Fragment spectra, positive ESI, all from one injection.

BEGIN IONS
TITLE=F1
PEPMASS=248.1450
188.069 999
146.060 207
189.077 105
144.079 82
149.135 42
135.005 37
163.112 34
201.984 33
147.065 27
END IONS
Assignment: Composition C14H19N2O2+; not identified further. What was isolated is the M+1 isotope of that ion. Estimated probability 0.95. Elutes at 124 s.

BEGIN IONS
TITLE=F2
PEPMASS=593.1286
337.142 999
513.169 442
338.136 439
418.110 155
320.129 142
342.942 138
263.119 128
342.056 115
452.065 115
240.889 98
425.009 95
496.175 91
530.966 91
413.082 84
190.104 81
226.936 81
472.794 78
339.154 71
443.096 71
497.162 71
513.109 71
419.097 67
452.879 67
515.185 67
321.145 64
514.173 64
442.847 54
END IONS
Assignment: Tentative composition C25H30NaO13S+. A better scan would help confirm this. Estimated probability 0.72. Elutes at 166 s.
Assigned peaks: 339.154 C19H24NaO4+; 513.169 C25H30NaO10+ loss of SO3

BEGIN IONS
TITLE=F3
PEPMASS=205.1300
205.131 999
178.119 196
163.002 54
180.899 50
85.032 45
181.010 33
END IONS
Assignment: Composition C10H18N2NaO+; not identified further. A better scan would help confirm this. Estimated probability 0.92. Elutes at 180 s.
Assigned peaks: 178.119 C9H17NNaO+ loss of HCN; 205.131 C10H18N2NaO+ (precursor)

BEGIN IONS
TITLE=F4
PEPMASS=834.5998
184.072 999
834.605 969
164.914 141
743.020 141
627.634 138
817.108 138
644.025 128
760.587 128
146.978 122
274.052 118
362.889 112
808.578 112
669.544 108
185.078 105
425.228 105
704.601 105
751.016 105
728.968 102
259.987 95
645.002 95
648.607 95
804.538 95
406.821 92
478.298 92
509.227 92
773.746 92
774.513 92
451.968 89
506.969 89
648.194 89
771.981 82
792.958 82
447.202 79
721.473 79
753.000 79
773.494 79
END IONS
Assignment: Probably PC 40:6, C48H84NO8P, as [M+H]+. Elutes at 279 s.

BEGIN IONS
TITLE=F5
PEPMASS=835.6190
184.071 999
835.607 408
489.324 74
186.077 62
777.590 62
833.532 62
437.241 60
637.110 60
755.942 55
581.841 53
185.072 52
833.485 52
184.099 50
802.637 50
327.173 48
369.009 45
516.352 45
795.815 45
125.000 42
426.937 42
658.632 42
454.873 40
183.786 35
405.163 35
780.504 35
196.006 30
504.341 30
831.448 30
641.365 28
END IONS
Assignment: A weak lead: PC 36:2;O2, C44H84NO10P, [M+NH4]+. Estimated probability 0.58. Elutes at 285 s.
Assigned peaks: 125.000 C2H6O4P+; 489.324 C22H50O9P+; 835.607 C44H88N2O10P+ (precursor)

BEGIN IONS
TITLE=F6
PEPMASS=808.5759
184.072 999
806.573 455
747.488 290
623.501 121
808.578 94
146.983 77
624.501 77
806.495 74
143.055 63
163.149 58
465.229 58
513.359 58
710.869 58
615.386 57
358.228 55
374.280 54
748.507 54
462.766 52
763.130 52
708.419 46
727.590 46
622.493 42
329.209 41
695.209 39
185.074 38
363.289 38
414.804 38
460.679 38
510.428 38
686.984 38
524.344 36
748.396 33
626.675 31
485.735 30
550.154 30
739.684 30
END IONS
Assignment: A weak lead: PC 38:6, C46H80NO8P, [M+H]+. What was isolated is the M+2 isotope of that ion. Estimated probability 0.64. Elutes at 297 s.

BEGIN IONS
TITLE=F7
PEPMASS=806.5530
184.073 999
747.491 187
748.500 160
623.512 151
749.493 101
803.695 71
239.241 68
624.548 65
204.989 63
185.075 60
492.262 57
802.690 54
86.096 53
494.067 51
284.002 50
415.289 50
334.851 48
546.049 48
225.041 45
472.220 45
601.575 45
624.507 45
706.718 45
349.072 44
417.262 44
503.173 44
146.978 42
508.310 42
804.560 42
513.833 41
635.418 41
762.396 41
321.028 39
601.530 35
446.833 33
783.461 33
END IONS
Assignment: A weak lead: PC 38:7, C46H78NO8P, [M+H]+. What was isolated is the M+2 isotope of that ion. Estimated probability 0.67. Elutes at 307 s.

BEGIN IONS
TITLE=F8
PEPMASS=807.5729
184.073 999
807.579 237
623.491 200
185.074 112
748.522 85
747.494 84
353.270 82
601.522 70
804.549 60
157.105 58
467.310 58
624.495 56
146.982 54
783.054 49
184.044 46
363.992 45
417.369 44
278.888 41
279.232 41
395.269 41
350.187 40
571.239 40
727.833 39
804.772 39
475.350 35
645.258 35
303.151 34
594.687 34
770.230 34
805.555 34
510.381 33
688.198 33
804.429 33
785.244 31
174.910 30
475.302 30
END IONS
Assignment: Tentative composition C45H80N2O8P+. A better scan would help confirm this. Estimated probability 0.66. Elutes at 311 s.
Assigned peaks: 184.073 C5H15NO4P+; 279.232 C18H31O2+; 747.494 C43H72O8P+ loss of C2H8N2; 748.522 C43H75NO7P+ loss of C2H5NO

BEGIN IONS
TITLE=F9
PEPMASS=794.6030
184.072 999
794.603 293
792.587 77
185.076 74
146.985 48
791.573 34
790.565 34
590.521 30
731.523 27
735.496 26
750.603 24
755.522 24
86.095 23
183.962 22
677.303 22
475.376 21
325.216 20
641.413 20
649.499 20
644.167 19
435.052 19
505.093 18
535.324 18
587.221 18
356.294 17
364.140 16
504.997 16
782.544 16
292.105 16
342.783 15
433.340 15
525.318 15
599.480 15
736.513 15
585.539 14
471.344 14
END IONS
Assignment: Tentative composition C46H85NO7P+. Class: Glycerophospholipids. Estimated probability 0.63. Elutes at 331 s.
Assigned peaks: 146.985 C4H4O4P+; 184.072 C5H15NO4P+; 794.603 C46H85NO7P+ (precursor)

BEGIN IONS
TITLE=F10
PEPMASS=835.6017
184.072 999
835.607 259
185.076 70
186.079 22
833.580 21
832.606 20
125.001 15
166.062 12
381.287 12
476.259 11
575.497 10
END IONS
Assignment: Probably PC 40:6, C48H84NO8P, as [M+H]+. What was isolated is the M+1 isotope of that ion. Estimated probability 0.83. Elutes at 332 s.

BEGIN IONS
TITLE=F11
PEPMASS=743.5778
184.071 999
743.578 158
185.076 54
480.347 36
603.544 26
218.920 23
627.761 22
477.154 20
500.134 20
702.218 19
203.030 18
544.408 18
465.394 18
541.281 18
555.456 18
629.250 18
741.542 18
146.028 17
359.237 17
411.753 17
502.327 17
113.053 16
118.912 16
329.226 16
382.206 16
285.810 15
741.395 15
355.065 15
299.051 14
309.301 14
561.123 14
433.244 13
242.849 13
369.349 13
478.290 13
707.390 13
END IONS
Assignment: Tentative composition C42H81NO7P+. What was isolated is the M+1 isotope of that ion. Estimated probability 0.60. Elutes at 341 s.

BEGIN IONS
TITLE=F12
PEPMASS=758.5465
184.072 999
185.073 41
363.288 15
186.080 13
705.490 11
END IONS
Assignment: Ranked ion formulas (unconfirmed): C45H77NO6P+ 0.14. Elutes at 351 s.

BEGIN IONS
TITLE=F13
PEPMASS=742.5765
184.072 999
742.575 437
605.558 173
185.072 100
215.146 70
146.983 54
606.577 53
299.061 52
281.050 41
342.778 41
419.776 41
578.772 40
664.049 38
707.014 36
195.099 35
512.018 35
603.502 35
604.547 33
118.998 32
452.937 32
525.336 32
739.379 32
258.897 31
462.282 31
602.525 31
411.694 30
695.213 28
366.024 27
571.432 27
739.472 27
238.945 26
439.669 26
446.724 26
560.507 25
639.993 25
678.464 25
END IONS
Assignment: Probably PC O-34:3, C42H80NO7P, as [M+H]+. Estimated probability 0.75. Elutes at 365 s.
Assigned peaks: 146.983 C4H4O4P+; 184.072 C5H15NO4P+; 605.558 C36H78O4P+; 742.575 C42H81NO7P+ (precursor)

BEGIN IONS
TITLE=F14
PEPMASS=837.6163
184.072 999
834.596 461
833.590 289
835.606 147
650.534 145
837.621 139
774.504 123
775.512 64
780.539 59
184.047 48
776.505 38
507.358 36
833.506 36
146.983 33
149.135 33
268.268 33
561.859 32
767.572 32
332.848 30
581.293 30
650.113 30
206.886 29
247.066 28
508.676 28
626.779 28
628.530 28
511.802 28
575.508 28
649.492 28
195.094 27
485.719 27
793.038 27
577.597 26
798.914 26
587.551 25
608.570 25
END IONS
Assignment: Tentative composition C47H86N2O8P+. This ion alone may not settle the call. Elutes at 373 s.

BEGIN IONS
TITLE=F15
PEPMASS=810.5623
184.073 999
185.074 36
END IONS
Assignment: Tentative composition C45H81NO9P+. Class: Glycerophospholipids. Estimated probability 0.81. Elutes at 376 s.
Assigned peaks: 184.073 C5H15NO4P+

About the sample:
Sample origin: Homo sapiens
Instrument: maXis
Preparation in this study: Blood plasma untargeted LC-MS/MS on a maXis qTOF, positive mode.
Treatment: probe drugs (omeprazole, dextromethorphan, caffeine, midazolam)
Time: 060 min after dosing
Clinical group: before antibiotics
Material: blood plasma
Method: LC-MS/MS positive mode maXis
Project: INN - Drug Metabolism Blood
Keywords: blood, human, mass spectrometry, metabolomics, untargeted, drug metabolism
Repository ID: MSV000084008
